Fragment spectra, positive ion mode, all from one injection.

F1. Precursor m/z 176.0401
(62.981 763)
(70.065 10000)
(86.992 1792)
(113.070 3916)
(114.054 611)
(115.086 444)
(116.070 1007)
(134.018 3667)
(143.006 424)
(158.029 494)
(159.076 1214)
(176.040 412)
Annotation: No formula scored well. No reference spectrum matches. Observed at 69 s.

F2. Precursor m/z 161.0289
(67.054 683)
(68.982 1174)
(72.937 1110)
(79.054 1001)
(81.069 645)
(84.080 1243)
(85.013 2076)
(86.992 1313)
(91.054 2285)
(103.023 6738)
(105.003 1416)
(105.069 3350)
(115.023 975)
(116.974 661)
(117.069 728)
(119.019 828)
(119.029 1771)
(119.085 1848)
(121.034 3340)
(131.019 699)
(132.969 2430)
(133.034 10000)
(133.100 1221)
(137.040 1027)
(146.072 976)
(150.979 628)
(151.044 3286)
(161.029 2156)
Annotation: Precursor loses CO to 133.034. No formula scored well. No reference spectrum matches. Observed at 70 s.

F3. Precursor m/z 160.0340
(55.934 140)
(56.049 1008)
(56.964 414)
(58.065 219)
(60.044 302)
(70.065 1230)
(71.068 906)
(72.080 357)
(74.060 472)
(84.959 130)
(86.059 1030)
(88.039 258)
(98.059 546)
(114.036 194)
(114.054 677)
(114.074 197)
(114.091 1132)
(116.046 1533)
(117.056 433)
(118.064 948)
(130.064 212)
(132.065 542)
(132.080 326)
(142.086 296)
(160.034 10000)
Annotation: Small ions: 88.039 C3H6NO2+, 60.044 C2H6NO+. No formula scored well. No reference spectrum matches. Observed at 71 s.

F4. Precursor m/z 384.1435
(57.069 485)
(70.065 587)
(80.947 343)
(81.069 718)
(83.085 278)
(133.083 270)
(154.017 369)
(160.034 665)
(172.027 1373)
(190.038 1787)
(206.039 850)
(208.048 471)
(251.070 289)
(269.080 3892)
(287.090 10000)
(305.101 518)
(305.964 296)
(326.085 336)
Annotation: Small ions: 81.069 C6H9+, 70.065 C4H8N+. No formula scored well. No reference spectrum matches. Observed at 71 s.

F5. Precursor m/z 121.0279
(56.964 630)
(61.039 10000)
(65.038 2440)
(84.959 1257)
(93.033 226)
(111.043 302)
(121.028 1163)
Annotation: Probably not a sample metabolite as such: calcium adduct ion, CaCH9N2O2+. Observed at 69 s.

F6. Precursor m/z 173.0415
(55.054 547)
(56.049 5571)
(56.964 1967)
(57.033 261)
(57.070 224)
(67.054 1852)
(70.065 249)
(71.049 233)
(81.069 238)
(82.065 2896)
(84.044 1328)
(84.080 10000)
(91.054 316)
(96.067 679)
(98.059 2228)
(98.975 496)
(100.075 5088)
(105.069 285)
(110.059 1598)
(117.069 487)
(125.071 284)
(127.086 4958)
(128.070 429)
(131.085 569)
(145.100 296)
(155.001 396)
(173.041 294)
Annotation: No formula scored well. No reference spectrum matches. Observed at 73 s.

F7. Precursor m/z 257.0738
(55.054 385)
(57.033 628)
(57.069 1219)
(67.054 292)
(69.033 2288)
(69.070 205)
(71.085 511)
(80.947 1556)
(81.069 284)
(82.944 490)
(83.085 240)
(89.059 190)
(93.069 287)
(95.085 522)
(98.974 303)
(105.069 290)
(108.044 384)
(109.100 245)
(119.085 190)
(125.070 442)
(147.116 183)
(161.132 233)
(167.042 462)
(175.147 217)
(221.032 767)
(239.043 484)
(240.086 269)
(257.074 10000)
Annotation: Small ions: 125.070 C6H9N2O+, 119.085 C9H11+, 105.069 C8H9+, 93.069 C7H9+, 89.059 C4H9O2+, 69.033 C4H5O+, 67.054 C5H7+, 57.069 C4H9+, 57.033 C3H5O+, 55.054 C4H7+. No formula scored well. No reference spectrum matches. Observed at 73 s.

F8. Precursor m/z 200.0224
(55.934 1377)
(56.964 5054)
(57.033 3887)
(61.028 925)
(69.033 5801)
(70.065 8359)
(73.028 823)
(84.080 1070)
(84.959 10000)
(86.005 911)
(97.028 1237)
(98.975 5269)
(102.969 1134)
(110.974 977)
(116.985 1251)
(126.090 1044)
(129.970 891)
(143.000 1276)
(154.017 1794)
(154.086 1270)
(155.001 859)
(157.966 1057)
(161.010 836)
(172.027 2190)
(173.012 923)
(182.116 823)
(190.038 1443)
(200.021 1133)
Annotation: Probably not a sample metabolite as such: calcium adduct ion, CaC6H10NO4+. Observed at 72 s.

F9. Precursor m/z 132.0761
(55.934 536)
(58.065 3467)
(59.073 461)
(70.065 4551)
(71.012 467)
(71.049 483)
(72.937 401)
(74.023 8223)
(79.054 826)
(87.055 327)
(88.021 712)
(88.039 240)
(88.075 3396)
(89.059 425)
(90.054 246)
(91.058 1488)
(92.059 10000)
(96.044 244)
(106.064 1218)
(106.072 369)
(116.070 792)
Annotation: The ion is C4H10N3O2+. A better scan would help confirm this. Observed at 69 s.

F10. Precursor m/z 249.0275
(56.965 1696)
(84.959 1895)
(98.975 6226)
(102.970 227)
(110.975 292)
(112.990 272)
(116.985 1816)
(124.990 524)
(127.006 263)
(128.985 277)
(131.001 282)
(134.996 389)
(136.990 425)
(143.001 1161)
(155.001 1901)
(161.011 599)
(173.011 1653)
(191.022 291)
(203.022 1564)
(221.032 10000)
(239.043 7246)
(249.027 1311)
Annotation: Probably not a sample metabolite as such: calcium adduct ion, CaC7H13O7+. Observed at 73 s.

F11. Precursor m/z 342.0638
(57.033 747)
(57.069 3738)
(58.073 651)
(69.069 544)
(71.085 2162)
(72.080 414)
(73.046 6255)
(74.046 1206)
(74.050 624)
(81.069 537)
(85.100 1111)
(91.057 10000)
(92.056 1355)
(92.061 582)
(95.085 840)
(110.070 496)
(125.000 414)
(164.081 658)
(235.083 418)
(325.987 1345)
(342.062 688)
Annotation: Small ions: 95.085 C7H11+, 85.100 C6H13+, 81.069 C6H9+, 71.085 C5H11+, 69.069 C5H9+, 57.069 C4H9+, 57.033 C3H5O+. No formula scored well. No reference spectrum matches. Observed at 72 s.

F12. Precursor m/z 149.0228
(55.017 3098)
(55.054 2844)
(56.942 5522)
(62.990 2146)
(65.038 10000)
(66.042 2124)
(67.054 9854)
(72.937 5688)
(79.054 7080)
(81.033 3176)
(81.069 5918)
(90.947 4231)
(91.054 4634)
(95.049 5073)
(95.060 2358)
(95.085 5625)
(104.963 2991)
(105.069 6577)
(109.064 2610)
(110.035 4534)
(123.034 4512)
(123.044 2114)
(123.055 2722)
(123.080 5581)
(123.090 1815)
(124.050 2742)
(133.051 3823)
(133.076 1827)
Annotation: Ion formula probably C8H5O3+. Much of the strong signal is not assigned to this ion. Observed at 72 s.

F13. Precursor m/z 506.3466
(70.065 2344) C4H8N+
(73.046 716)
(91.057 712)
(116.070 10000) C5H10NO2+
(149.023 406) C8H5O3+
(149.044 411) C5H9O5+
(160.034 1016)
(167.054 823) C5H11O6+
(168.055 395)
(169.051 464)
(237.030 235)
(299.060 334)
(300.060 620)
(301.059 913)
(302.060 722)
(346.976 315)
(418.030 214)
(419.989 299)
Annotation: [M+H]+ of C29H47NO6; probably Pro-CA, CC(CCC(=O)N1CCCC1C(=O)O)C1CCC2C3C(O)CC4CC(O)CCC4(C)C3CC(O)C12C or a near isomer. Observed at 71 s.

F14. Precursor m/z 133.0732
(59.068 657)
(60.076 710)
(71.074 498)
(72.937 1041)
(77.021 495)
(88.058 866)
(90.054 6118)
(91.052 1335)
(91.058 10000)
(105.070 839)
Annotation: Small ions: 90.054 C3H8NO2+. No formula scored well. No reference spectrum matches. Observed at 69 s.

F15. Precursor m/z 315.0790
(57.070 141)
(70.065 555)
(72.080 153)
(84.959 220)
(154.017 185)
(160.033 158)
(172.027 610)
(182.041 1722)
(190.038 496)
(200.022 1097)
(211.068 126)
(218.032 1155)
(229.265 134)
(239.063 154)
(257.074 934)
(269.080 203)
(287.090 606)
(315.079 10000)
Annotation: [M+Na]+ of C10H16N2O8; best candidate, uncertain: EDTA, O=C(O)CN(CCN(CC(=O)O)CC(=O)O)CC(=O)O. Observed at 70 s.

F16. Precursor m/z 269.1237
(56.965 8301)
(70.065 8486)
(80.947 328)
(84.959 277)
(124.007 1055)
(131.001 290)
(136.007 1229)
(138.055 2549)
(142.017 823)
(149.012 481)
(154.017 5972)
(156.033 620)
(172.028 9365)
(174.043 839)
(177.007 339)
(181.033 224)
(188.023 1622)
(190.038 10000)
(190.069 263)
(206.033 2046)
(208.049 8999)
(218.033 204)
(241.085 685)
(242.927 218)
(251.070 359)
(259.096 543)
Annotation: Small ions: 138.055 C7H8NO2+, 70.065 C4H8N+. No formula scored well. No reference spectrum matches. Observed at 70 s.

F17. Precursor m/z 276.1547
(84.044 8628) C4H6NO+ (C7H16N2O4 lost)
(84.080 1656) C5H10N+ (C6H12N2O5 lost)
(101.070 961) C4H9N2O+ (C7H13NO4 lost)
(102.054 610) C4H8NO2+ (C7H14N2O3 lost)
(130.049 10000) C5H8NO3+ (C6H14N2O2 lost)
(130.085 698) C6H12NO2+ (C5H10N2O3 lost)
(147.076 2566) C5H11N2O3+ (C6H11NO2 lost)
(147.112 366)
(160.034 811) C4H6N3O4+ (C7H16O lost)
(167.117 291)
(168.065 657) C8H10NO3+ (C3H12N2O2 lost)
(196.060 327)
(213.086 243)
(242.065 218)
Annotation: Ion formula probably C11H22N3O5+. Observed at 69 s.

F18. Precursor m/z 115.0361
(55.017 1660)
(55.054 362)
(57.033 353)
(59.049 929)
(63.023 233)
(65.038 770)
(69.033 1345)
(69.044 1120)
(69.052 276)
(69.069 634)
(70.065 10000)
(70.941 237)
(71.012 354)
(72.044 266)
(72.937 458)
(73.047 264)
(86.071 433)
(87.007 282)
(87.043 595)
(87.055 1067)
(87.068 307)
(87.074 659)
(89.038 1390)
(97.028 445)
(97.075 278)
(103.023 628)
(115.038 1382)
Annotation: Small ions: 69.044 C3H5N2+, 59.049 C3H7O+. No formula scored well. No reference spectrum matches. Observed at 69 s.

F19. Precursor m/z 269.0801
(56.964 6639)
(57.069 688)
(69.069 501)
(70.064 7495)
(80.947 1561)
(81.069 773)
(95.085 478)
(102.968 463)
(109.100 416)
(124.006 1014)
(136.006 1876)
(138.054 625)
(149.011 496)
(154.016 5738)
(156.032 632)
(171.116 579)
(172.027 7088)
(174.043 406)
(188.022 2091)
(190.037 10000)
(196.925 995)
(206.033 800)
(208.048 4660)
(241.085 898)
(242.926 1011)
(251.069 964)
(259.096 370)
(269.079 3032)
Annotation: Probably not a sample metabolite as such: calcium adduct ion, CaC10H17N2O4+. Observed at 71 s.

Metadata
Organism: Homo sapiens
MS platform: Orbitrap Fusion Lumos
Material: plasma (NIST SRM 1950)
Extract: cold ethanol protein precipitation
Method: C18 HSS T3, positive mode
Data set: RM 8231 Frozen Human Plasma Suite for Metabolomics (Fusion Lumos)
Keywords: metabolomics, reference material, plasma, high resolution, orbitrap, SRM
